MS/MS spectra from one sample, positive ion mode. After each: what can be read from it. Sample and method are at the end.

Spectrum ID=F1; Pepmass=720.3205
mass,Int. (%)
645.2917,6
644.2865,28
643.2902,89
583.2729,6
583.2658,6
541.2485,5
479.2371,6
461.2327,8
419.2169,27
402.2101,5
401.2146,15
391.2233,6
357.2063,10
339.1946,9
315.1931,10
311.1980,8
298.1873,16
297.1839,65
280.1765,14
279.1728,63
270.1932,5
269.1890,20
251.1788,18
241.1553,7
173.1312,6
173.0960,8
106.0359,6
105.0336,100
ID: Tentative formulas, best first: C36H50NO14+ 0.13. Eluted at 7.5 min.

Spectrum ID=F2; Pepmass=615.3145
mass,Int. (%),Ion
537.2886,6,C32H41O7+ (loss of H7NaO3)
425.2124,4,
424.2152,22,
423.2880,5,
423.2138,100,C24H32NaO5+ (loss of C8H16O5)
403.2344,3,
353.1754,3,
337.1638,3,
336.1703,7,
335.1600,46,
317.1446,7,C11H25O10+
315.1799,3,
314.1793,3,
313.1796,11,
300.2020,4,
299.1908,5,
296.1723,5,
295.1669,13,
285.1443,3,
281.1863,4,
277.1523,3,
255.1806,3,
253.1999,3,
239.1339,2,
215.1015,5,C12H16NaO2+
173.1317,4,
131.0520,3,
88.0749,2,
ID: Ion formula probably C32H48NaO10+. Another ion of the same compound would help confirm this. Estimated probability 0.72. Eluted at 7.6 min.

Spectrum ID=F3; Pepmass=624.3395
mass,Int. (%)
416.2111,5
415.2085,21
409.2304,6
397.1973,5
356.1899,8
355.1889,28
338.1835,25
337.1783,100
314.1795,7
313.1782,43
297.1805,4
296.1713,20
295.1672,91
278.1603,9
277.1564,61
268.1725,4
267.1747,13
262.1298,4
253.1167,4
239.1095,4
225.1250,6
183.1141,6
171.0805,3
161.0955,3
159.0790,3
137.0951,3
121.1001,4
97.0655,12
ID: Tentative formulas, best first: C32H50NO11+ 0.18. Eluted at 7.6 min.

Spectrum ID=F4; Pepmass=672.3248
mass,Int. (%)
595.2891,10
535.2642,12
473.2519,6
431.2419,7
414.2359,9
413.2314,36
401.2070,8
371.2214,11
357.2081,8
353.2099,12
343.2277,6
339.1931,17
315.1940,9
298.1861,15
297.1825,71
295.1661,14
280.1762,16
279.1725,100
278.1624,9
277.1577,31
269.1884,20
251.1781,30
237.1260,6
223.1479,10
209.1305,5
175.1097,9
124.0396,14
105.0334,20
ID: Tentative formulas, best first: C32H50NO14+ 0.19. Eluted at 7.6 min.

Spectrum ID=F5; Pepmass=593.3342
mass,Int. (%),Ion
402.2341,7,
401.2300,32,C24H33O5+ (loss of C8H16O5)
383.2203,9,C24H31O4+
365.2126,11,C17H33O8+
314.1792,11,
313.1776,72,C20H25O3+
297.1834,6,C20H25O2+
296.1690,17,
295.1677,100,C20H23O2+
277.1564,10,C20H21O+
267.1722,10,C19H23O+
259.1391,4,
253.1591,3,
253.1202,4,C17H17O2+
249.1601,4,
239.1049,3,
227.1406,3,
225.1221,5,
211.1120,4,C15H15O+
199.1089,6,
189.0887,8,C12H13O2+
187.1102,6,C13H15O+
161.0954,5,C11H13O+
159.0800,4,
147.0802,4,C10H11O+
115.0759,3,
97.0663,12,C6H9O+
88.0775,4,
ID: Ion formula probably C32H49O10+. Another ion of the same compound would help confirm this. Estimated probability 0.69. Eluted at 7.6 min.

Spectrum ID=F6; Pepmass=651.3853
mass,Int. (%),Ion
573.3517,4,C32H49N2O7+ (loss of C2H6O3)
445.2401,10,C22H37O9+
444.2330,5,
427.2320,4,
402.2387,11,
401.2281,55,
383.2246,26,
365.2057,9,C19H29N2O5+
357.1872,10,
356.9969,4,
343.2272,4,C22H31O3+
314.1956,5,C16H28NO5+
313.1803,32,C20H25O3+
298.1864,4,C12H28NO7+
295.1681,100,
278.1670,5,
267.1781,7,C12H27O6+
245.1569,5,
232.0939,6,
225.1258,5,C16H17O+
211.1111,6,C15H15O+
200.1152,4,
197.0886,9,
173.8149,4,
173.1002,7,
149.0967,6,C10H13O+
97.0662,6,C6H9O+
88.0798,11,
ID: Ion formula probably C34H55N2O10+. Estimated probability 0.57. Eluted at 7.7 min.

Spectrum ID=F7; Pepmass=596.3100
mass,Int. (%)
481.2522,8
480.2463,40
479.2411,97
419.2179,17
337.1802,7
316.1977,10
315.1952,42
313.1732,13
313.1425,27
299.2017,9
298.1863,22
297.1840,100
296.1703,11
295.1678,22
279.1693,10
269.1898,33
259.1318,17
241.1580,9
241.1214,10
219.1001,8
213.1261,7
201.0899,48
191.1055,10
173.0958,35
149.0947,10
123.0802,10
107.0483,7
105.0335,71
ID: Tentative formulas, best first: C30H46NO11+ 0.09. Eluted at 7.8 min.

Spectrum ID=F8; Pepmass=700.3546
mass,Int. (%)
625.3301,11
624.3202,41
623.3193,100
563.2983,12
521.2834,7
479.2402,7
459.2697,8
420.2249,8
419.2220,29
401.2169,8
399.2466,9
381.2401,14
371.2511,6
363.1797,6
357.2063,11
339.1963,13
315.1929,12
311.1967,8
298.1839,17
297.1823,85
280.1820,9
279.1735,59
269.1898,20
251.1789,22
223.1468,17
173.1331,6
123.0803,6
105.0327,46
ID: Tentative formulas, best first: C34H54NO14+ 0.15. Eluted at 7.9 min.

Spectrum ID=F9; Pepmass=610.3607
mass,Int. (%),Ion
409.2372,4,
402.2324,12,
401.2310,43,C24H33O5+
383.2212,10,
366.2166,3,
365.2082,9,
314.1809,13,
313.1785,54,C20H25O3+
296.1703,20,
295.1684,100,C20H23O2+
278.1608,3,
277.1572,12,C20H21O+
267.1728,11,C19H23O+
253.1570,3,
253.1199,3,
249.1617,3,
225.1281,4,
211.1123,4,
199.1088,3,
189.0899,6,C12H13O2+
187.1083,3,
185.0968,3,
183.1163,3,
173.0960,3,
161.0976,3,
159.0783,3,
97.0656,7,C6H9O+
88.0755,3,
ID: Ion formula probably C32H52NO10+. Estimated probability 0.76. Eluted at 8.1 min.

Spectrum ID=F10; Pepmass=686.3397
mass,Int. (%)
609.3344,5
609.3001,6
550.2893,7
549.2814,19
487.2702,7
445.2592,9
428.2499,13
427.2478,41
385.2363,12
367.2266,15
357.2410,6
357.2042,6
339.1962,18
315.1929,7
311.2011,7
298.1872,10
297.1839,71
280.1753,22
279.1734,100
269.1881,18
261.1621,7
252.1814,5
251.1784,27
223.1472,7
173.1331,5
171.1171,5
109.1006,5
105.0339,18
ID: Tentative formulas, best first: C33H52NO14+ 0.14. Eluted at 8.2 min.

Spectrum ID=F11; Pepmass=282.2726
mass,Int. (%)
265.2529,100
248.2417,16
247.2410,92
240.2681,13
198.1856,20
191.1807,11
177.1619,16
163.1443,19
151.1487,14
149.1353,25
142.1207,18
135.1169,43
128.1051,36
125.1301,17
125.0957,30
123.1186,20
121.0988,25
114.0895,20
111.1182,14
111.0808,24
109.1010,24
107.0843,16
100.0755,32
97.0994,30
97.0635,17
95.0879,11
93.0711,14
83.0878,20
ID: Unknown. Eluted at 8.3 min.

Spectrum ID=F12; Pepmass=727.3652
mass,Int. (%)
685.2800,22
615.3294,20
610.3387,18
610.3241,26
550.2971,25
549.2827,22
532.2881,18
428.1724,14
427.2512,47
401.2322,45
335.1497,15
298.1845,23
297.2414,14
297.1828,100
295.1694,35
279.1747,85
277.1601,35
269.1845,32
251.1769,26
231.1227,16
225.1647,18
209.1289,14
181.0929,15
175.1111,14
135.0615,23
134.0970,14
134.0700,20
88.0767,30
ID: By mass alone: 88.0767 C4H10NO+. Eluted at 8.3 min.

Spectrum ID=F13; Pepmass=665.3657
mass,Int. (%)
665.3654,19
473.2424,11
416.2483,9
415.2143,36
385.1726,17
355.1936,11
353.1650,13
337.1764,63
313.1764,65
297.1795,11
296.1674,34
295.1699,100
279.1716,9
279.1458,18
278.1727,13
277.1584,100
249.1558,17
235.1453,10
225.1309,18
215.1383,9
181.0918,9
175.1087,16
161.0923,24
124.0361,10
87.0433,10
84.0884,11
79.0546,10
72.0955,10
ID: By mass alone: 87.0433 C4H7O2+, 79.0546 C6H7+. Eluted at 8.3 min.

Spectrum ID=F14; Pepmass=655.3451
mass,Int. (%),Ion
615.3260,5,
537.2782,5,C32H41O7+ (loss of C5H10O3)
475.2660,4,
415.2439,10,C25H35O5+
403.2265,10,C27H31O3+
402.2377,4,
401.2350,8,
355.2265,23,C23H31O3+
341.2089,6,C22H29O3+
327.2299,4,
313.1747,5,
300.2019,7,
299.2001,36,C20H27O2+
295.1698,9,C20H23O2+
282.1917,10,
281.1877,100,C20H25O+
279.1675,4,
277.1578,9,C20H21O+
271.2029,8,C19H27O+
253.1951,34,C19H25+
243.1750,4,
225.1639,7,C17H21+
225.1281,6,C16H17O+
201.1285,5,C14H17O+
189.1286,5,C13H17O+
173.0951,4,
105.0343,8,C7H5O+
88.0754,5,
ID: Ion formula probably C37H51O10+. Estimated probability 0.63. Eluted at 8.4 min.

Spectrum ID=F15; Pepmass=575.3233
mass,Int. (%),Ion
383.2206,7,C24H31O4+ (loss of C8H16O5)
314.1827,19,
313.1790,58,C20H25O3+
296.1751,16,
295.1696,61,C20H23O2+
278.1615,21,
277.2002,4,
277.1577,100,C20H21O+
271.1177,5,C13H19O6+
267.1722,11,C19H23O+
253.1187,4,
249.1637,9,C19H21+
245.1533,6,C16H21O2+
239.1707,4,
239.1422,5,C17H19O+
239.1057,6,C16H15O2+
225.1246,6,C16H17O+
217.1598,6,C15H21O+
211.0987,11,
209.1347,4,
201.1279,8,C14H17O+
183.1132,3,
173.1314,4,
173.0969,3,
147.0838,3,
137.0967,4,C9H13O+
98.0685,3,
97.0650,29,C6H9O+
ID: Ion formula probably C32H47O9+. Estimated probability 0.78. Eluted at 8.5 min.

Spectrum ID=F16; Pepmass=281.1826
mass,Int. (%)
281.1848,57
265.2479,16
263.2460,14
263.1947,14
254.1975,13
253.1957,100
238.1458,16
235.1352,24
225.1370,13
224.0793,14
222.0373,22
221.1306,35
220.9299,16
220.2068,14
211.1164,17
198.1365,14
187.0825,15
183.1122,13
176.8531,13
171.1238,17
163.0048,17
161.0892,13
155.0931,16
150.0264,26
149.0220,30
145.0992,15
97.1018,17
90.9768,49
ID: By mass alone: 97.1018 C7H13+. Eluted at 8.6 min.

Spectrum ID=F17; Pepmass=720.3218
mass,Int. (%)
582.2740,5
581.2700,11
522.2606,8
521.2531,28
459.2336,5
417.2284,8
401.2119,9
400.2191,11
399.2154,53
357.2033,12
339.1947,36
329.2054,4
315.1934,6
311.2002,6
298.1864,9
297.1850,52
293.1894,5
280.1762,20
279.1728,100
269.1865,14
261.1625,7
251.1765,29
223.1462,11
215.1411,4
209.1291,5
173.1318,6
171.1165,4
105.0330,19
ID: Tentative formulas, best first: C36H50NO14+ 0.14. Eluted at 8.6 min.

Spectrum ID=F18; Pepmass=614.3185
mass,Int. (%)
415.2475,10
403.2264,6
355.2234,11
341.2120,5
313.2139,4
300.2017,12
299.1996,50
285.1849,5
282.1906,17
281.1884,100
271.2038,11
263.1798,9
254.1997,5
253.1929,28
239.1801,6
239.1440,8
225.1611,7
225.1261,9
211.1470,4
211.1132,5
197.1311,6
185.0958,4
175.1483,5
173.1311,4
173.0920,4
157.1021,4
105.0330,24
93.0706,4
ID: Tentative formulas, best first: C30H48NO12+ 0.26. Eluted at 8.6 min.

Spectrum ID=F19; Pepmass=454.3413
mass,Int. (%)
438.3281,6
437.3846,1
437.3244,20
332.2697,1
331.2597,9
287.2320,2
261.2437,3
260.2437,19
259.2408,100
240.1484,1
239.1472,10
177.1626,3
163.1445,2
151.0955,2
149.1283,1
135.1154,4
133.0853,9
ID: Tentative formulas, best first: C28H44N3O2+ 0.13. Eluted at 8.7 min.

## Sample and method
Source given for the study: eudicotyledons
Mass spectrometer: Maxis II q-TOF
Preparation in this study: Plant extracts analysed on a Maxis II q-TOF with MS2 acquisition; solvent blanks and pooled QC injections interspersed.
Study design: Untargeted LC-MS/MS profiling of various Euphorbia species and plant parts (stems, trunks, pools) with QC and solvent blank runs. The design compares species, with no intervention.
Material: stem
Study: Various plant parts
